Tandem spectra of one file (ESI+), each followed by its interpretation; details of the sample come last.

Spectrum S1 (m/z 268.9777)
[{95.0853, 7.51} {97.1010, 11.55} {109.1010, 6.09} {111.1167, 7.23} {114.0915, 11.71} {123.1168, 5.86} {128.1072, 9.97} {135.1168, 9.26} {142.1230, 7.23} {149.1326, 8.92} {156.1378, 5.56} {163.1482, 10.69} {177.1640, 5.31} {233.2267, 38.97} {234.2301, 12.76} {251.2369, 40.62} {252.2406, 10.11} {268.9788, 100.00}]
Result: No formula scored well. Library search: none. Observed at 30.9 min.

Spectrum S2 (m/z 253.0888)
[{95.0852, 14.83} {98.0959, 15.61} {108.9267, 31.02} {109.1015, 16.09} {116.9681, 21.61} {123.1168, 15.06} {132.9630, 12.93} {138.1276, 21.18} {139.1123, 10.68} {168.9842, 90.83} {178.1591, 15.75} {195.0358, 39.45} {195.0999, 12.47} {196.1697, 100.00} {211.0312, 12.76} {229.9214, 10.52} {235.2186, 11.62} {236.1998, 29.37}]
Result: Low-mass fragments fit 139.1123 C9H15O+, 123.1168 C9H15+, 109.1015 C8H13+, 95.0852 C7H11+. No formula scored well. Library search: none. Observed at 31.0 min.

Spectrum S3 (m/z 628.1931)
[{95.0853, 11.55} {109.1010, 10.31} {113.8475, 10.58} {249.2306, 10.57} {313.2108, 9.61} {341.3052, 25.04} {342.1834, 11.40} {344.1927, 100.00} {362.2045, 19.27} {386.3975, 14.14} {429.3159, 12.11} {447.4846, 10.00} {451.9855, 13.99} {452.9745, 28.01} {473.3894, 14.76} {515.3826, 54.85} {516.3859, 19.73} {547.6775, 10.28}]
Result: Low-mass fragments fit 109.1010 C8H13+, 95.0853 C7H11+. No formula scored well. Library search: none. Observed at 31.1 min.

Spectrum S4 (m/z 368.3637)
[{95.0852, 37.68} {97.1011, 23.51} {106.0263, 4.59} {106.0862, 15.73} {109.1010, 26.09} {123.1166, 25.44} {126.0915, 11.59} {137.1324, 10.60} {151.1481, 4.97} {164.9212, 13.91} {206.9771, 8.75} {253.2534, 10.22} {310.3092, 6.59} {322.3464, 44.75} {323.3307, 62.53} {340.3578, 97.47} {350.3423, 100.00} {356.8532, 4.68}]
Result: Low-mass fragments fit 137.1324 C10H17+, 126.0915 C7H12NO+, 123.1166 C9H15+, 109.1010 C8H13+, 106.0862 C4H12NO2+, 97.1011 C7H13+, 95.0852 C7H11+. No formula scored well. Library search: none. Observed at 31.4 min.

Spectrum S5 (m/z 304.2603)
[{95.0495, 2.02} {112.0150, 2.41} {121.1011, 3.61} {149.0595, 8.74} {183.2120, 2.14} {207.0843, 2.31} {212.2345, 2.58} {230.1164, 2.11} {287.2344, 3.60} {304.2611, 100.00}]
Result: The ion is C18H35NNaO+. Another ion of the same compound would help confirm this. Observed at 31.8 min.

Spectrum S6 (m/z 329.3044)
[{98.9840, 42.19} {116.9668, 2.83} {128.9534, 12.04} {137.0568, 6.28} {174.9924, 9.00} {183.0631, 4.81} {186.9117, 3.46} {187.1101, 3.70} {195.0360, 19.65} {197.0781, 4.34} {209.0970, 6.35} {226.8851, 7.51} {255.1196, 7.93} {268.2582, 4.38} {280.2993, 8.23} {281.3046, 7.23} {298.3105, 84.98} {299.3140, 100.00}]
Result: The ion is C20H41O3+. A better scan would help confirm this. Observed at 31.9 min.

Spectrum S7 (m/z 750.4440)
[{152.0068, 2.93} [C3H3N3NaO3+] {184.0741, 0.73} [C10H11NNaO+] {185.0941, 1.24} [C11H14NaO+] {219.1746, 5.78} [C15H23O+] {241.1557, 1.92} {314.1112, 17.63} [C14H17N3NaO4+] {370.1739, 7.52} [C18H25N3NaO4+] {532.2783, 17.75} [C29H39N3NaO5+] {588.3421, 1.47} {750.4442, 100.00} [precursor]]
Result: Likely formula C44H61N3O6 ([M+Na]+, ion C44H61N3NaO6+). Observed at 32.1 min.
Candidates for C44H61N3O6 [M+Na]+, with the chance of each: CC(C)(C)c1cc(Cn2c(=O)n(Cc3cc(C(C)(C)C)c(O)c(C(C)(C)C)c3)c(=O)n(Cc3cc(C(C)(C)C)c(O)c(C(C)(C)C)c3)c2=O)ccc1O: 0.24; CCCCc1cc(O)ccc1Cn1c(=O)n(Cc2cc(CCCC)c(O)c(CCCC)c2)c(=O)n(Cc2cc(CCCC)c(O)c(CCCC)c2)c1=O: 0.03; none of these: 0.73

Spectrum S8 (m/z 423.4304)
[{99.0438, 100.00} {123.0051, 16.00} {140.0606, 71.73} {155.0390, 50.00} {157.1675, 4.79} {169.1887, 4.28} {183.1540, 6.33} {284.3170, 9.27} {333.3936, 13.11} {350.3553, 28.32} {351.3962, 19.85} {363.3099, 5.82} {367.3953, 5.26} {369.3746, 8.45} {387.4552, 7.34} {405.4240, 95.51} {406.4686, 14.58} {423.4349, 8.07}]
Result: Best ion formula, uncertain: C27H55N2O+. A better scan would help confirm this. Observed at 32.1 min.

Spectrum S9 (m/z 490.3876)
[{100.1119, 100.00} [C6H14N+] {128.9535, 5.55} {149.0259, 2.13} {191.1084, 2.73} {287.1619, 2.65} {298.3137, 2.26}]
Result: Best ion formula, uncertain: C30H52NO4+. Observed at 32.4 min.

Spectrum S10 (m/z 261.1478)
[{107.0853, 11.43} [C8H11+] {109.1007, 12.69} [C8H13+] {121.1012, 32.44} [C9H13+] {131.0852, 12.58} [C10H11+] {135.0804, 100.00} [C9H11O+] {135.1168, 39.27} [C10H15+] {149.0235, 10.58} [C8H5O3+] {149.1331, 32.77} [C11H17+] {161.1324, 16.51} [C12H17+] {163.1485, 33.14} [C12H19+ loss of C4H2O3] {177.1624, 12.86} {187.1498, 10.90} {223.9687, 9.29} {233.7984, 9.57} {243.2108, 62.02}]
Result: Best ion formula, uncertain: C16H21O3+. Observed at 32.5 min.

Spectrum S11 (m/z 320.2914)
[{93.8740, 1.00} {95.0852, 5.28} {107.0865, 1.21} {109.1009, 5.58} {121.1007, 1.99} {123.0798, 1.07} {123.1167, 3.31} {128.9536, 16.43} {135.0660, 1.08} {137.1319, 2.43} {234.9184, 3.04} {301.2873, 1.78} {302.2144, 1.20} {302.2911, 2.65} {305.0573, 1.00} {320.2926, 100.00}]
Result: Best ion formula, uncertain: C19H39NNaO+. Another ion of the same compound would help confirm this. Observed at 32.9 min.

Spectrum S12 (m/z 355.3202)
[{95.0855, 50.35} [C7H11+] {97.1010, 29.69} [C7H13+] {103.0752, 100.00} [C5H11O2+] {104.0784, 45.48} {109.1010, 29.14} [C8H13+] {111.1166, 35.05} [C8H15+] {121.1012, 37.69} [C9H13+] {135.1170, 31.34} [C10H15+] {149.1327, 31.25} [C11H17+] {163.1485, 21.86} [C12H19+] {247.2418, 73.92} {265.2537, 60.76} [C18H33O+ loss of C4H10O2] {267.0000, 25.73} {270.3164, 56.79} {285.0100, 70.74} {310.3103, 89.71} {323.3295, 22.76} {337.3064, 25.96}]
Result: Likely formula C22H42O3 ([M+H]+, ion C22H43O3+). Observed at 32.9 min.
Candidates for C22H42O3 [M+H]+, with the chance of each: 2-hydroxybutyl (Z)-octadec-9-enoate, CCCCCCCCC=CCCCCCCCC(=O)OCC(O)CC: 0.21; 3-hydroxybutyl (Z)-octadec-9-enoate, CCCCCCCCC=CCCCCCCCC(=O)OCCC(C)O: 0.03; none of these: 0.76

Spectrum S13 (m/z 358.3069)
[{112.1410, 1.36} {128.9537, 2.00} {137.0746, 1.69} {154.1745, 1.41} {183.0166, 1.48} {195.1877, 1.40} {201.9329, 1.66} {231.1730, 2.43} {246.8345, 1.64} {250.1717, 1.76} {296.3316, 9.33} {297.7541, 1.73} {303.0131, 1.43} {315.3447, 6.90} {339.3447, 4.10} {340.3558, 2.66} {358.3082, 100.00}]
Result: Best ion formula, uncertain: C22H41NNaO+. Another ion of the same compound would help confirm this. Observed at 32.9 min.

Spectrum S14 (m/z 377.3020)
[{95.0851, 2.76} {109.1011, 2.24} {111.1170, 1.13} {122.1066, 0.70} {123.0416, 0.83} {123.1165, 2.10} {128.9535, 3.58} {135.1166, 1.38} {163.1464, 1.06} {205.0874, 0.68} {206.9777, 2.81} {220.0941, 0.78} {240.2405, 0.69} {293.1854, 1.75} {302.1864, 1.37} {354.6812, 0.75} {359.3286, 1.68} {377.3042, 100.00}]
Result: The ion is C22H42NaO3+. Another ion of the same compound would help confirm this. Observed at 32.9 min.

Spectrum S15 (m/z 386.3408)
[{95.0854, 2.69} {97.1011, 3.13} {105.0698, 84.28} [C8H9+] {109.1011, 1.97} {121.1014, 2.16} {122.0965, 88.57} [C8H12N+] {135.1166, 2.30} {148.0759, 7.66} [C9H10NO+] {190.1226, 3.79} [C12H16NO+] {204.1385, 4.24} [C13H18NO+] {218.1538, 3.91} [C14H20NO+] {232.1703, 3.12} {246.1862, 1.90} {247.2424, 2.27} {324.3347, 2.49} {386.3421, 100.00} [precursor]]
Result: Tentatively the lipid FA 18:1 amide of phenethylamine (C26H43NO, [M+H]+). Observed at 33.0 min.

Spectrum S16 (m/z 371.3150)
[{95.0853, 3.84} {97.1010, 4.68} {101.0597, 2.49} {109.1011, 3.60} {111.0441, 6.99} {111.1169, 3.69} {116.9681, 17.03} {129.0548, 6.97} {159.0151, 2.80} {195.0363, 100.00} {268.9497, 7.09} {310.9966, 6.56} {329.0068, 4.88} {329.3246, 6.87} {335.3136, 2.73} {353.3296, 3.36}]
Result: The ion is C22H43O4+. A better scan would help confirm this. Some main peaks are unassigned, so the spectrum may be mixed. Observed at 33.3 min.

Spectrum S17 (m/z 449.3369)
[{95.0851, 51.91} [C7H11+] {97.1008, 46.73} [C7H13+] {107.0857, 27.75} [C8H11+] {108.8500, 20.58} {109.1008, 71.71} [C8H13+] {121.1016, 25.36} [C9H13+] {123.0387, 20.98} {123.1169, 100.00} [C9H15+] {128.9532, 45.62} {149.1315, 29.54} {164.9210, 28.37} {206.9803, 25.72} {227.8110, 22.31} {263.7973, 20.72} {347.1360, 23.51} {390.1382, 21.93} {394.9999, 19.39} {403.3924, 24.70}]
Result: Best ion formula, uncertain: C26H45N2O4+. A better scan would help confirm this. Observed at 33.3 min.

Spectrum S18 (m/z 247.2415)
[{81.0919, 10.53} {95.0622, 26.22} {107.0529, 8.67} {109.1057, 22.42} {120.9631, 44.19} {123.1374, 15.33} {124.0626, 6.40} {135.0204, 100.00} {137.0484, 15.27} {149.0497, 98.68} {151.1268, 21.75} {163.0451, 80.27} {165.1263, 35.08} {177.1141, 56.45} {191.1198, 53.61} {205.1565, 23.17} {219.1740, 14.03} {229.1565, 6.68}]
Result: The ion is C18H31+. A better scan would help confirm this. Some main peaks are unassigned, so the spectrum may be mixed. Observed at 33.6 min.

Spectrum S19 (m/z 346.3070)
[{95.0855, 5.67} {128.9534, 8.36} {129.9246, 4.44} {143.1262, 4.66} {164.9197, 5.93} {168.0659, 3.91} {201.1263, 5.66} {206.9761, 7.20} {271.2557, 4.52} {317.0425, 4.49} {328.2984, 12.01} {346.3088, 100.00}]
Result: Best ion formula, uncertain: C21H41NNaO+. Another ion of the same compound would help confirm this. Observed at 33.8 min.

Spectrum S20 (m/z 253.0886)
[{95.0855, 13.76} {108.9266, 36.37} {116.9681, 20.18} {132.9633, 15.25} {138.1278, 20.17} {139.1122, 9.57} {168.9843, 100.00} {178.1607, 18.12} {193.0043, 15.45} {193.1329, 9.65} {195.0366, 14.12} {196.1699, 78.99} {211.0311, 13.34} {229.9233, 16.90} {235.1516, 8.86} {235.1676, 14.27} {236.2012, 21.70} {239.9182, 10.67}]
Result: Low-mass fragments fit 139.1122 C9H15O+, 95.0855 C7H11+. No formula scored well. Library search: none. Observed at 33.9 min.

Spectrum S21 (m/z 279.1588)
[{95.0852, 44.03} [C7H11+] {107.0855, 20.68} [C8H11+] {109.1012, 53.44} [C8H13+] {121.1013, 31.31} [C9H13+] {123.1165, 29.65} [C9H15+] {124.1194, 14.57} {135.1164, 33.21} [C10H15+] {137.1324, 24.34} [C10H17+] {147.1174, 17.05} [C11H15+] {149.0233, 80.89} [C8H5O3+] {149.1333, 25.79} [C11H17+] {151.1479, 14.05} [C11H19+] {161.1317, 15.96} [C12H17+] {163.1489, 20.52} [C12H19+] {243.2119, 16.31} {244.2145, 32.69} {261.2211, 54.72} {262.2251, 100.00}]
Result: Likely formula C16H22O4 ([M+H]+, ion C16H23O4+). Observed at 33.9 min.
Candidates for C16H22O4 [M+H]+, with the chance of each: Dibutyl phthalate, CCCCOC(=O)c1ccccc1C(=O)OCCCC: 0.14; Diisobutyl phthalate, CC(C)COC(=O)c1ccccc1C(=O)OCC(C)C: 0.11; MEHP, CCCCC(CC)COC(=O)c1ccccc1C(=O)O: 0.04; Octyl hydrogen phthalate, CCCCCCCCOC(=O)c1ccccc1C(=O)O: 0.03; none of these: 0.68

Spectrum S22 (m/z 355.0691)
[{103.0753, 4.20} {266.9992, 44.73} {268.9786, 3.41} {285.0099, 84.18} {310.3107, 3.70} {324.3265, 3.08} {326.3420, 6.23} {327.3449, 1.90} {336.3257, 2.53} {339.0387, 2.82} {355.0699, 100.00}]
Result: Likely siloxane background ion. Observed at 34.2 min.

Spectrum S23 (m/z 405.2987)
[{95.0849, 4.27} [C7H11+] {97.1014, 3.67} {109.1009, 9.53} [C8H13+] {110.0595, 3.65} {111.1171, 4.79} [C8H15+] {123.1169, 11.46} [C9H15+] {128.9536, 14.17} {137.0958, 5.07} [C9H13O+] {137.1342, 4.23} {149.0234, 100.00} [C8H5O3+] {149.1325, 6.40} [C11H17+] {160.0814, 3.31} {163.1492, 4.81} [C12H19+] {220.0946, 3.41} {234.9163, 6.46} {261.8852, 3.18} {384.6646, 3.33} {387.3598, 10.96}]
Result: Best ion formula, uncertain: C25H41O4+. Observed at 34.2 min.

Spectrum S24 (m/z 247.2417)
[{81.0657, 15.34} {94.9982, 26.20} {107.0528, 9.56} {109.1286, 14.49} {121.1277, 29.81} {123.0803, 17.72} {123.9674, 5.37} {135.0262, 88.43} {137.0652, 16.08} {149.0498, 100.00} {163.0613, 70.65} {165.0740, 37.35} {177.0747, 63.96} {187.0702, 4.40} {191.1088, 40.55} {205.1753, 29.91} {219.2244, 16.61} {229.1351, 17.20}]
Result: The ion is C18H31+. A better scan would help confirm this. Some main peaks are unassigned, so the spectrum may be mixed. Observed at 34.6 min.

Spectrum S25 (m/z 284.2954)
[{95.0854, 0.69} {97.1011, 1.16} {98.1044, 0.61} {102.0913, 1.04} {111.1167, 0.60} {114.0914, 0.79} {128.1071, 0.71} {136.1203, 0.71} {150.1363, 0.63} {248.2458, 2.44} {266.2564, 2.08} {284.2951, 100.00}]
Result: Best ion formula, uncertain: C18H38NO+. Observed at 35.2 min.

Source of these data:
Species: Homo sapiens
Instrument: LTQ Orbitrap Velos
Treatment: MERS-CoV delta4b mutant infection
Time: 18 hours
Material: Calu-3 2B4 cells
Method: lipidomics, positive mode
Dataset: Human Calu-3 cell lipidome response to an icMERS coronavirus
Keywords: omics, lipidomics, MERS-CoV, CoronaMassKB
